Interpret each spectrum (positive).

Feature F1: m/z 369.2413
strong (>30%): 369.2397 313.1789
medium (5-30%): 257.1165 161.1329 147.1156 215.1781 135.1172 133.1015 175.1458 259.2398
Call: Ion formula probably C22H34NaO3+. A better scan would help confirm this. Eluted at 5.1 min.
Annotated peaks: 133.1015 C10H13+; 135.1172 C10H15+; 161.1329 C12H17+; 257.1165 C14H18NaO3+; 313.1789 C18H26NaO3+ loss of C4H8; 369.2397 C22H34NaO3+ precursor

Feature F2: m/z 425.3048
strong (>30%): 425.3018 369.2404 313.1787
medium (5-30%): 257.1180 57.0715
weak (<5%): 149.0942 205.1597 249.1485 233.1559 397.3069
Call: Candidate ion formulas, none certain: C28H41O3+ 0.69. Assuming C28H41O3+: assigned ions: 369.2404 C24H33O3+, 313.1787 C20H25O3+, 257.1180 C16H17O3+, 249.1485 C15H21O3+, 205.1597 C14H21O+. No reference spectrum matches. Eluted at 5.1 min.

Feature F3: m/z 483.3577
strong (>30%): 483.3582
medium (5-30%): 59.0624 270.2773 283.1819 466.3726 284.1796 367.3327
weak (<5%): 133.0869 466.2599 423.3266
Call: Ion formula probably C30H47N2O3+. This ion alone may not settle the call. Eluted at 5.1 min.

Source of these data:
Sample origin: Rattus norvegicus
Study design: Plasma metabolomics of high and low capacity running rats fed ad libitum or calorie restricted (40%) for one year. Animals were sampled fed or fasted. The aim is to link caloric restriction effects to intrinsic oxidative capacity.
Treatment: ad libitum feeding
Feeding state: Fast
Time: 52 weeks of diet
Material: plasma
Genotype: low capacity runner
Method: reversed phase LC-QTOF
Title: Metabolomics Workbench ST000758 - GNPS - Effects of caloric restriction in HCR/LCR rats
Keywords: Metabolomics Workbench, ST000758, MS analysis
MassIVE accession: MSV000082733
